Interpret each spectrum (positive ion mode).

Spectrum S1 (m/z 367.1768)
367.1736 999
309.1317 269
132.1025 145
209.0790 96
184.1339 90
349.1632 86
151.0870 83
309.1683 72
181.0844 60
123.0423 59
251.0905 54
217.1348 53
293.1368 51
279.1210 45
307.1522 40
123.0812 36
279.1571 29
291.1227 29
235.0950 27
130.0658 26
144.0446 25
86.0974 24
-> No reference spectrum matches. No formula scored well. Low-mass fragments fit 151.0870 C8H11N2O+, 132.1025 C6H14NO2+, 130.0658 C9H8N+, 123.0812 C8H11O+, 86.0974 C5H12N+. Elutes at 3.3 min.

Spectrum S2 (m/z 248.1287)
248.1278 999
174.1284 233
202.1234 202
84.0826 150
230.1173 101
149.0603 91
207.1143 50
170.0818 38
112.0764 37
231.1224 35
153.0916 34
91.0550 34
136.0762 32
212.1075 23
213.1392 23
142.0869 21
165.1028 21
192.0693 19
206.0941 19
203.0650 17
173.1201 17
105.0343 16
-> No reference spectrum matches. No formula scored well. Mass differences fit H2O to 230.1173, CH2O2 to 202.1234, C2H2O3 to 174.1284, C6H6 to 170.0818. Low-mass fragments fit 174.1284 C12H16N+, 170.0818 C8H12NO3+, 142.0869 C7H12NO2+, 136.0762 C8H10NO+, 112.0764 C6H10NO+, 91.0550 C7H7+. Elutes at 3.4 min.

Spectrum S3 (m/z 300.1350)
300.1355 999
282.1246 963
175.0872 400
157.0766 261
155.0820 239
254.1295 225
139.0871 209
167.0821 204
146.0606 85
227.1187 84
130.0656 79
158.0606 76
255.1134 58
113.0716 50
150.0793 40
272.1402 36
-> Tentatively O=C1C2CC3(O)c4ccccc4NC3N2C(=O)C2CCCN12 or a related isomer (C16H17N3O3, [M+H]+). Likely class: Indoles and derivatives. Estimated probability 0.51. Elutes at 3.4 min.
Peaks: 300.1355 precursor | 282.1246 C16H16N3O2+ | 255.1134 C15H15N2O2+ | 254.1295 C15H16N3O+ | 227.1187 C14H15N2O+ | 175.0872 C10H11N2O+ | 167.0821 C8H11N2O2+ | 158.0606 C10H8NO+ | 157.0766 C10H9N2+ | 155.0820 C7H11N2O2+ | 146.0606 C9H8NO+ | 139.0871 C7H11N2O+ | 130.0656 C9H8N+ | 113.0716 C5H9N2O+
Structure candidates for C16H17N3O3 [M+H]+, most likely first: O=C1C2CC3(O)c4ccccc4NC3N2C(=O)C2CCCN12: 51% | none of these: 49%

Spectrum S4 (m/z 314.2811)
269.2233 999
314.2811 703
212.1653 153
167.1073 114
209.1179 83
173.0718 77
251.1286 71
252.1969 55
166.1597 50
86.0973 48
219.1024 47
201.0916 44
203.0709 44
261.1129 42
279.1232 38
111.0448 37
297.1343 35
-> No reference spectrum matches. Ranked ion formulas (unconfirmed): C17H36N3O2+ 0.33. Mass differences fit C2H7N to 269.2233. Low-mass fragments fit 166.1597 C11H20N+. Elutes at 3.4 min.

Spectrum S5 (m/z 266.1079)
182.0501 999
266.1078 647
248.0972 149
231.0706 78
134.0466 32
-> Likely CSc1nc(NCC=C(C)CO)c2[nH]cnc2n1 (C11H15N5OS, [M+H]+). Likely class: Imidazopyrimidines. Estimated probability 0.80. Elutes at 3.4 min.
Peaks: 266.1078 precursor | 248.0972 C11H14N5S+ | 231.0706 C11H11N4S+ | 182.0501 C6H8N5S+ (piece *Nc1nc(SC)nc2nc[nH]c12)
Structure candidates for C11H15N5OS [M+H]+, most likely first: CSc1nc(NCC=C(C)CO)c2[nH]cnc2n1: 80% | none of these: 20%

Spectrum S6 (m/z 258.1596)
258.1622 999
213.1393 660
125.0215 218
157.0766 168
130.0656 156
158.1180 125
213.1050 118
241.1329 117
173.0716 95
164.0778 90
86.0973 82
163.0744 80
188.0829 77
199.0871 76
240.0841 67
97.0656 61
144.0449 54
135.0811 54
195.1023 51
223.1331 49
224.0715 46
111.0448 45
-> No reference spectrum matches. No formula scored well. Mass differences fit NH3 to 241.1329, CH3NO to 213.1393, C3H9N to 199.0871. Low-mass fragments fit 157.0766 C10H9N2+, 135.0811 C9H11O+, 130.0656 C9H8N+, 97.0656 C6H9O+, 86.0973 C5H12N+. Elutes at 3.4 min.

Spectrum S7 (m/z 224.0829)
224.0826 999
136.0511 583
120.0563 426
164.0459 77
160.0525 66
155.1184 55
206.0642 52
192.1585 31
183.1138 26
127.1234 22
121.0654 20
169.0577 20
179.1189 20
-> Ion formula probably C13H10N3O+. Estimated probability 0.51. Elutes at 3.5 min.
Peaks: 224.0826 precursor | 136.0511 C6H6N3O+ | 120.0563 C6H6N3+

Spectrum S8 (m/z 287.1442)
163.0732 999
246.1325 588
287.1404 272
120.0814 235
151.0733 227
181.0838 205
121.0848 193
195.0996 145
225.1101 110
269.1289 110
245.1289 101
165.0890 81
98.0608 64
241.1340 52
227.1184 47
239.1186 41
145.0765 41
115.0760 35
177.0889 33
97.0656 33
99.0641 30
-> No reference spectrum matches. No formula scored well. Low-mass fragments fit 120.0814 C8H10N+, 98.0608 C5H8NO+. Elutes at 3.5 min.

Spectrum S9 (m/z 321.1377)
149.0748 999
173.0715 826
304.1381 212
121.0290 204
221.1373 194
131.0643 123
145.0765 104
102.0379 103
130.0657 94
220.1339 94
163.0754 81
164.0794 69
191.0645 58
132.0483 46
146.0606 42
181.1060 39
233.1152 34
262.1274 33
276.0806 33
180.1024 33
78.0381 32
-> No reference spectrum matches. No formula scored well. Low-mass fragments fit 145.0765 C9H9N2+, 130.0657 C9H8N+. Elutes at 3.5 min.

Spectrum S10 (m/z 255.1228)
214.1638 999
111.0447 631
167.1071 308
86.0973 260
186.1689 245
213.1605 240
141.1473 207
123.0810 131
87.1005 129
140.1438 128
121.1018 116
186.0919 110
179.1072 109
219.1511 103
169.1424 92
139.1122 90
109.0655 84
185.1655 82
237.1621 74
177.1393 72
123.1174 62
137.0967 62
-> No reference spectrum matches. No formula scored well. Mass differences fit C5H8O4 to 123.0810. Low-mass fragments fit 139.1122 C9H15O+, 137.0967 C9H13O+, 123.1174 C9H15+, 123.0810 C8H11O+, 121.1018 C9H13+, 111.0447 C6H7O2+, 109.0655 C7H9O+, 86.0973 C5H12N+. Elutes at 3.5 min.

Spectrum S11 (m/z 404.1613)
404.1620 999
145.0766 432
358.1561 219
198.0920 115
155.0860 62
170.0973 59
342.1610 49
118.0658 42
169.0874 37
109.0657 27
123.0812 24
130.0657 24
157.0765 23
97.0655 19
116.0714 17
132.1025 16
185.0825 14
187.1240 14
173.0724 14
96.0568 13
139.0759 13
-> C23H22N3O4+; most likely C23H21N3O4 as [M+H]+. No structure assigned. Estimated probability 0.73. Elutes at 3.5 min.
Peaks: 404.1620 precursor | 358.1561 C22H20N3O2+ | 342.1610 C22H20N3O+ | 198.0920 C13H12NO+ | 170.0973 C12H12N+ | 169.0874 C9H13O3+ | 157.0765 C10H9N2+ | 155.0860 C12H11+ | 145.0766 C9H9N2+ | 130.0657 C9H8N+ | 123.0812 C8H11O+ | 118.0658 C8H8N+ | 116.0714 C5H10NO2+ | 109.0657 C7H9O+ | 97.0655 C6H9O+

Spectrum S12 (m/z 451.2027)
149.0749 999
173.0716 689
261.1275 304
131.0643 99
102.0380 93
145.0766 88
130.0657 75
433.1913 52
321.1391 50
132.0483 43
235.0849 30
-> Ion formula probably C21H31N4O5S+. Estimated probability 0.59. Elutes at 3.5 min.
Peaks: 433.1913 C21H29N4O4S+ | 321.1391 C15H21N4O2S+ | 261.1275 C11H21N2O3S+ | 173.0716 C10H9N2O+ | 149.0749 C5H13N2OS+ | 145.0766 C9H9N2+ | 132.0483 C5H10NOS+ | 131.0643 C5H11N2S+ | 130.0657 C9H8N+ | 102.0380 C4H8NS+

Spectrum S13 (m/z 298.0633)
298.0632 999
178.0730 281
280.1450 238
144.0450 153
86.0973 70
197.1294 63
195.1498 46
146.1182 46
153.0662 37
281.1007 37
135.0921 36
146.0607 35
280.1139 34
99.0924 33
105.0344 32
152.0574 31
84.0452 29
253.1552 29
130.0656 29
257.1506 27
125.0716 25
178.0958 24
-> Ion formula probably C13H13N3NaO2S+. Another ion of the same compound would help confirm this. Elutes at 3.5 min.

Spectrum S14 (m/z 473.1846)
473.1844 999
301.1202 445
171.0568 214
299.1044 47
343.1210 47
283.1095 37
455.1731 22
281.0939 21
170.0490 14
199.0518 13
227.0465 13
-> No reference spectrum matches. Ranked ion formulas (unconfirmed): C21H30N4NaO5S+ 0.19. Elutes at 3.5 min.

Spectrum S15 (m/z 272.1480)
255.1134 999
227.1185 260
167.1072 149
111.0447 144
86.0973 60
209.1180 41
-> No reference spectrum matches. No formula scored well. Low-mass fragments fit 111.0447 C6H7O2+, 86.0973 C5H12N+. Elutes at 3.5 min.

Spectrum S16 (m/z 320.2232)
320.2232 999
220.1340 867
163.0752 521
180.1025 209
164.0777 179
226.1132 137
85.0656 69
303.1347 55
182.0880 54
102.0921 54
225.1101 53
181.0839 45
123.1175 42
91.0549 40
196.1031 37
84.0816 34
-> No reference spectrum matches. No formula scored well. Low-mass fragments fit 102.0921 C5H12NO+, 85.0656 C5H9O+. Elutes at 3.5 min.

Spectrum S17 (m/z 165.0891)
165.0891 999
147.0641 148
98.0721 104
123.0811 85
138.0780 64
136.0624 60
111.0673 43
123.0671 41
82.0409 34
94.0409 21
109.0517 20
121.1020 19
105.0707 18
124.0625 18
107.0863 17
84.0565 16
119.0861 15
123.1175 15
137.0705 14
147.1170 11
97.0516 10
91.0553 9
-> Ion formula probably C6H9N6+. Estimated probability 0.67. Elutes at 3.5 min.
Peaks: 165.0891 precursor | 138.0780 C5H8N5+ | 136.0624 C5H6N5+ | 123.0671 C5H7N4+ | 111.0673 C4H7N4+ | 109.0517 C4H5N4+ | 98.0721 C4H8N3+ | 94.0409 C4H4N3+ | 84.0565 C3H6N3+ | 82.0409 C3H4N3+

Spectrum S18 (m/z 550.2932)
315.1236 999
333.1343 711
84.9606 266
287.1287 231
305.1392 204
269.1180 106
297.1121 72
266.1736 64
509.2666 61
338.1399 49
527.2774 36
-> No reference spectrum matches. Ranked ion formulas (unconfirmed): C31H40N3O6+ 0.33. Elutes at 3.5 min.

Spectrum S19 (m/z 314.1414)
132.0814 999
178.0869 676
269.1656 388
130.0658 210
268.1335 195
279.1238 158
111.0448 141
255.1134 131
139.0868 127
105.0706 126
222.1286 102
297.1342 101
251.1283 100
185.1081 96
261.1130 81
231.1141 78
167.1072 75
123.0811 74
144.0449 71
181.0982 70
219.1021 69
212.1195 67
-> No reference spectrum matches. No formula scored well. Low-mass fragments fit 132.0814 C9H10N+, 130.0658 C9H8N+, 123.0811 C8H11O+, 111.0448 C6H7O2+, 105.0706 C8H9+. Elutes at 3.5 min.

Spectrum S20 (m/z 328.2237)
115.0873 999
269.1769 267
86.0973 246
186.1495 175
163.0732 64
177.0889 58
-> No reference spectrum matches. Ranked ion formulas (unconfirmed): C16H30N3O4+ 0.26. Low-mass fragments fit 115.0873 C5H11N2O+, 86.0973 C5H12N+. Elutes at 3.5 min.

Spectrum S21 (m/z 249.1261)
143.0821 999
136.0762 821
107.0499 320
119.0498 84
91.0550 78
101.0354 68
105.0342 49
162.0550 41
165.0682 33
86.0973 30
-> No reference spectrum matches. No formula scored well. Low-mass fragments fit 143.0821 C6H11N2O2+, 107.0499 C7H7O+, 101.0354 C3H5N2O2+, 91.0550 C7H7+. Elutes at 3.6 min.

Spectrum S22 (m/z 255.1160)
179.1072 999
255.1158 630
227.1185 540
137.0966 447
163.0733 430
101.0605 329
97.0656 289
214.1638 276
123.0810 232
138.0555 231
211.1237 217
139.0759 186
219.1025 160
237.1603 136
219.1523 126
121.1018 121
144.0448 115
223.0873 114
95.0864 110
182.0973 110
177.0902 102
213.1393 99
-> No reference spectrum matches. No formula scored well. Low-mass fragments fit 138.0555 C7H8NO2+, 137.0966 C9H13O+, 123.0810 C8H11O+, 121.1018 C9H13+, 101.0605 C5H9O2+, 97.0656 C6H9O+, 95.0864 C7H11+. Elutes at 3.6 min.

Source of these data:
Listed for the study as a whole: Epicoccum, Bacillus
Instrument: Q Exactive
Preparation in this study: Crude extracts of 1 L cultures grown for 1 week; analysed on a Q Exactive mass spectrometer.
Study design: Crude extracts of fungal and bacterial strains isolated from citrus trees under high citrus greening (HLB) pressure were profiled by LC-MS. All strains inhibited Liberibacter crescens in vitro. The design has no replicated comparison groups.
Time: 1 week
Material: crude extract of culture
Dataset: Florida Citrus Strains crude extracts - 02212020
Tags: citrus
